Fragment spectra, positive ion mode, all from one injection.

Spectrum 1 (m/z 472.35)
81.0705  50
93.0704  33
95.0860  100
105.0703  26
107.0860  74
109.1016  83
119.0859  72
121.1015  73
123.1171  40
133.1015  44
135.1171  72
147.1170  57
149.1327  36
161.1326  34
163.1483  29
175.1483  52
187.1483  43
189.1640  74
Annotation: Composition C30H47O4+; not identified further. What was isolated is the M+1 isotope of that ion. Confidence 0.98. RT = 6.5 min

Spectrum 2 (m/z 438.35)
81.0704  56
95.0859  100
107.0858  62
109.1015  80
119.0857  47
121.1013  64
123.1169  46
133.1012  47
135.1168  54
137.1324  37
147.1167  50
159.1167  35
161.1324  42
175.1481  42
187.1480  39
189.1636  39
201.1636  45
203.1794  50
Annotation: Low-mass fragments fit 161.1324 C12H17+, 159.1167 C12H15+, 147.1167 C11H15+, 137.1324 C10H17+, 119.0857 C9H11+, 109.1015 C8H13+, 107.0858 C8H11+, 95.0859 C7H11+, 81.0704 C6H9+. No formula scored well. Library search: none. RT = 6.6 min

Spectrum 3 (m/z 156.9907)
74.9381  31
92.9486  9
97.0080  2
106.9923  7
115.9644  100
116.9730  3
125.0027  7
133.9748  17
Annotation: Reads as inorganic or metal-containing ion. Confidence 0.80. RT = 6.6 min

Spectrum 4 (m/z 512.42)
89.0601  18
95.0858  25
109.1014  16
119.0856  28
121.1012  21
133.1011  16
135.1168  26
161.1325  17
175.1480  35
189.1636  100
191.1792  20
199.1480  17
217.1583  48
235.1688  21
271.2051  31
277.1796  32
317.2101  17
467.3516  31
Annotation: Low-mass fragments fit 161.1325 C12H17+, 119.0856 C9H11+, 109.1014 C8H13+, 95.0858 C7H11+, 89.0601 C4H9O2+. Possible markers: 89.0601 (polyethylene glycol unit). No formula scored well. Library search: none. RT = 6.6 min

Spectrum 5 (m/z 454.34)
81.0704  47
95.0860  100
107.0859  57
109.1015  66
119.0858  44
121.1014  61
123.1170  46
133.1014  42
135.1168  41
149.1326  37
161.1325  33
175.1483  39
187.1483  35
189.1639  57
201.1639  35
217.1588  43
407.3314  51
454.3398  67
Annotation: Composition C30H45O3+; not identified further. What was isolated is the M+1 isotope of that ion. Confidence 0.95. RT = 6.6 min

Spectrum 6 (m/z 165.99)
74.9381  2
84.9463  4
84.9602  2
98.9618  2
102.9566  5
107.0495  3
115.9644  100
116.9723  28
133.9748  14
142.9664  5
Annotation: Reads as inorganic or metal-containing ion. Confidence 0.80. RT = 6.6 min

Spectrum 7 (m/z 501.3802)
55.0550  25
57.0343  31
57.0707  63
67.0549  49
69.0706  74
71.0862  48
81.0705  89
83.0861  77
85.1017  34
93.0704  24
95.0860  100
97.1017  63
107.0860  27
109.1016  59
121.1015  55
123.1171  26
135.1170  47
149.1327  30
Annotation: Low-mass fragments fit 149.1327 C11H17+, 109.1016 C8H13+, 107.0860 C8H11+, 97.1017 C7H13+, 95.0860 C7H11+, 93.0704 C7H9+, 85.1017 C6H13+, 83.0861 C6H11+, 81.0705 C6H9+, 71.0862 C5H11+, 69.0706 C5H9+, 67.0549 C5H7+, 57.0707 C4H9+, 57.0343 C3H5O+, 55.0550 C4H7+. No formula scored well. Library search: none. RT = 6.6 min

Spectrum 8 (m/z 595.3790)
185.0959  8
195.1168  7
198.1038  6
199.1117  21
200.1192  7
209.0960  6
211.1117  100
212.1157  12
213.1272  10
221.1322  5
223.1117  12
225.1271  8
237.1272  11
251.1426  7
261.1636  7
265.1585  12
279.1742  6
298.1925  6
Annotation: No formula scored well. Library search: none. RT = 6.7 min

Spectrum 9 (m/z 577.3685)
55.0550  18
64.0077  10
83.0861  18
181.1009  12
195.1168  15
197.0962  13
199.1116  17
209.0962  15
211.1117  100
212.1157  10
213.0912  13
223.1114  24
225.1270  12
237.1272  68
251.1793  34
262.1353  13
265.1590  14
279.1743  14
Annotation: Low-mass fragments fit 83.0861 C6H11+, 55.0550 C4H7+. No formula scored well. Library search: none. RT = 6.7 min

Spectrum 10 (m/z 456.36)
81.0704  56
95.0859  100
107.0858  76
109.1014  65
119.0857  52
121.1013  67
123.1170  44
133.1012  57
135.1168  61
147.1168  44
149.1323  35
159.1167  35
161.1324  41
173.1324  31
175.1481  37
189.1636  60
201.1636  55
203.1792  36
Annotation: Low-mass fragments fit 173.1324 C13H17+, 161.1324 C12H17+, 159.1167 C12H15+, 149.1323 C11H17+, 147.1168 C11H15+, 119.0857 C9H11+, 109.1014 C8H13+, 107.0858 C8H11+, 95.0859 C7H11+, 81.0704 C6H9+. No formula scored well. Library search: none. RT = 6.7 min

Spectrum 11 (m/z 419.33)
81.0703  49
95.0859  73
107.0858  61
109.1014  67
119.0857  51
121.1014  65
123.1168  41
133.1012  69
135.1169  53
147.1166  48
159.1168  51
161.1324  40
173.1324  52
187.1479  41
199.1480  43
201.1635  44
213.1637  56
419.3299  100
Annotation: Low-mass fragments fit 173.1324 C13H17+, 161.1324 C12H17+, 159.1168 C12H15+, 147.1166 C11H15+, 119.0857 C9H11+, 109.1014 C8H13+, 107.0858 C8H11+, 95.0859 C7H11+, 81.0703 C6H9+. No formula scored well. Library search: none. RT = 6.7 min

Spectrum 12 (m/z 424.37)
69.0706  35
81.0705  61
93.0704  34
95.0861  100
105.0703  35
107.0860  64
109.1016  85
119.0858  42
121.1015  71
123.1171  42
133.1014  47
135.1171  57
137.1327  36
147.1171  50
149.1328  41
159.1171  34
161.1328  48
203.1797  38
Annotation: Low-mass fragments fit 161.1328 C12H17+, 159.1171 C12H15+, 149.1328 C11H17+, 147.1171 C11H15+, 137.1327 C10H17+, 119.0858 C9H11+, 109.1016 C8H13+, 107.0860 C8H11+, 105.0703 C8H9+, 95.0861 C7H11+, 93.0704 C7H9+, 81.0705 C6H9+, 69.0706 C5H9+. No formula scored well. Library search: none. RT = 6.7 min

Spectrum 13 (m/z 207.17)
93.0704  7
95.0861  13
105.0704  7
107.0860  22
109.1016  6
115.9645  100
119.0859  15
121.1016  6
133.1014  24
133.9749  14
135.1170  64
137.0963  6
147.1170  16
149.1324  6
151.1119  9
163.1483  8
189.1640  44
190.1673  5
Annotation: No formula scored well. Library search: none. RT = 6.7 min

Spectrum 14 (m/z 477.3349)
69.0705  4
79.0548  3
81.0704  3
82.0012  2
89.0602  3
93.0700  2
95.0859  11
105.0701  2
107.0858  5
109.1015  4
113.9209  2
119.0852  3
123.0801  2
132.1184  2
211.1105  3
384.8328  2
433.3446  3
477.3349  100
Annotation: Low-mass fragments fit 119.0852 C9H11+, 109.1015 C8H13+, 107.0858 C8H11+, 105.0701 C8H9+, 95.0859 C7H11+, 93.0700 C7H9+, 89.0602 C4H9O2+, 81.0704 C6H9+, 79.0548 C6H7+, 69.0705 C5H9+. Possible markers: 89.0602 (polyethylene glycol unit). No formula scored well. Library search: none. RT = 6.7 min

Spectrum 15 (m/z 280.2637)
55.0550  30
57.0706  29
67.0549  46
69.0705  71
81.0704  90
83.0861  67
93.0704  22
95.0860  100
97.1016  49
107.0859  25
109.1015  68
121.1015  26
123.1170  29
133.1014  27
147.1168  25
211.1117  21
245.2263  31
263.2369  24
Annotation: Low-mass fragments fit 109.1015 C8H13+, 107.0859 C8H11+, 97.1016 C7H13+, 95.0860 C7H11+, 93.0704 C7H9+, 83.0861 C6H11+, 81.0704 C6H9+, 69.0705 C5H9+, 67.0549 C5H7+, 57.0706 C4H9+, 55.0550 C4H7+. No formula scored well. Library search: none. RT = 6.7 min

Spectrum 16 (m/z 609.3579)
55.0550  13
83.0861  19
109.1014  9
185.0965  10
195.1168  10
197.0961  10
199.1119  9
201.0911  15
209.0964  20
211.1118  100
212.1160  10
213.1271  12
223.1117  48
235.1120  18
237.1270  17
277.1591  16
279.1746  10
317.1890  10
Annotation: Low-mass fragments fit 109.1014 C8H13+, 83.0861 C6H11+, 55.0550 C4H7+. No formula scored well. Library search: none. RT = 6.7 min

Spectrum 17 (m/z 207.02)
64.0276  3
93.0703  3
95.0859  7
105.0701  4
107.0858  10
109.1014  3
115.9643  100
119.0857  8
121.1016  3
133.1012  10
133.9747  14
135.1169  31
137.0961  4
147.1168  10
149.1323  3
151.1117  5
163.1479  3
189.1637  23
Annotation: No formula scored well. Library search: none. RT = 6.7 min

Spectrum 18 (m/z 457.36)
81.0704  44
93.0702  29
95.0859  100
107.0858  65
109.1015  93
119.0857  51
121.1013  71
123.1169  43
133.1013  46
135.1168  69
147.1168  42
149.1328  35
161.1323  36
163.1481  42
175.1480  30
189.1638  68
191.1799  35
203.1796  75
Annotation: Low-mass fragments fit 163.1481 C12H19+, 161.1323 C12H17+, 149.1328 C11H17+, 147.1168 C11H15+, 119.0857 C9H11+, 109.1015 C8H13+, 107.0858 C8H11+, 95.0859 C7H11+, 93.0702 C7H9+, 81.0704 C6H9+. No formula scored well. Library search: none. RT = 6.7 min

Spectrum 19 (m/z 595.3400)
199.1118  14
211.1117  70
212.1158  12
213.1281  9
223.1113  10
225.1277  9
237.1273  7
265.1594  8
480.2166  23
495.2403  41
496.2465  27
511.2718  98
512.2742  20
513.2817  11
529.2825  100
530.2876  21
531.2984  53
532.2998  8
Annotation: Ion formula probably C32H49O10+. What was isolated is the M+2 isotope of that ion. Confidence 0.50. RT = 6.8 min

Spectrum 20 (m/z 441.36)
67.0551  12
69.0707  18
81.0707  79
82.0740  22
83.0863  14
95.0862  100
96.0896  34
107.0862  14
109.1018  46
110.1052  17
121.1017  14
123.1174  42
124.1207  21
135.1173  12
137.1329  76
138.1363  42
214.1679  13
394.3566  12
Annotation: Low-mass fragments fit 137.1329 C10H17+, 109.1018 C8H13+, 107.0862 C8H11+, 95.0862 C7H11+, 83.0863 C6H11+, 81.0707 C6H9+, 69.0707 C5H9+, 67.0551 C5H7+. No formula scored well. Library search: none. RT = 6.8 min

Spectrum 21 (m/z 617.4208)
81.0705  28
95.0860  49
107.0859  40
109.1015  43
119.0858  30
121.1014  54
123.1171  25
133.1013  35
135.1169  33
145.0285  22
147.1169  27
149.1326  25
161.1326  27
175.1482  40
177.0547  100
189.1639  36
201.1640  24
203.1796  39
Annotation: Low-mass fragments fit 161.1326 C12H17+, 149.1326 C11H17+, 147.1169 C11H15+, 119.0858 C9H11+, 109.1015 C8H13+, 107.0859 C8H11+, 95.0860 C7H11+, 81.0705 C6H9+. No formula scored well. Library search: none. RT = 6.9 min

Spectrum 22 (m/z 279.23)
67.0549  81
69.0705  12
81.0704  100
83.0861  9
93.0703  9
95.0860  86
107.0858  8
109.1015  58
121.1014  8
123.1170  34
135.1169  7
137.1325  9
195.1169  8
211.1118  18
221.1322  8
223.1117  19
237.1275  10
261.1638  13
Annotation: Low-mass fragments fit 137.1325 C10H17+, 83.0861 C6H11+, 69.0705 C5H9+, 67.0549 C5H7+. No formula scored well. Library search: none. RT = 6.9 min

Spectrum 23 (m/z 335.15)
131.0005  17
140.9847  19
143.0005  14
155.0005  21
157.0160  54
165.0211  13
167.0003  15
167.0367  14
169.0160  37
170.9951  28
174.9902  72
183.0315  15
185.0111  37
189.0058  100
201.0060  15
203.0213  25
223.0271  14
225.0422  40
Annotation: Reads as nickel adduct ion (NiC16H27N3O+). Confidence 0.84. RT = 6.9 min

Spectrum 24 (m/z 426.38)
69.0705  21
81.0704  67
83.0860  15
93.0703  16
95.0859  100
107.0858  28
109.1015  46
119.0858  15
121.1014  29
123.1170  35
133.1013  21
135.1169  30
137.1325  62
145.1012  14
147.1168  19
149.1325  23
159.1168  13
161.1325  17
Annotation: Low-mass fragments fit 161.1325 C12H17+, 159.1168 C12H15+, 149.1325 C11H17+, 147.1168 C11H15+, 145.1012 C11H13+, 137.1325 C10H17+, 119.0858 C9H11+, 109.1015 C8H13+, 107.0858 C8H11+, 95.0859 C7H11+, 93.0703 C7H9+, 83.0860 C6H11+, 81.0704 C6H9+, 69.0705 C5H9+. No formula scored well. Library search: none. RT = 6.9 min

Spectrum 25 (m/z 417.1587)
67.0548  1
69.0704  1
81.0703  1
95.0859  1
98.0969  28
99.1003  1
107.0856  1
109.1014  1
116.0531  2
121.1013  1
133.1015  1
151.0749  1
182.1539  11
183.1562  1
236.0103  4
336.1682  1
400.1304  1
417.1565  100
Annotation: Low-mass fragments fit 98.0969 C6H12N+. No formula scored well. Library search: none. RT = 6.9 min

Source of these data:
Species: Euphorbiaceae
Instrument: Q-Exactive Plus
Preparation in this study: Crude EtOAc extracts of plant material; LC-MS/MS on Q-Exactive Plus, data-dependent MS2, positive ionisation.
Sample: material: plant crude extract; method: Q-Exactive Plus, ddMS2, positive mode; extract: ethyl acetate; setting: New Caledonia
Study: New Caledonian Euphorbiaceae part2
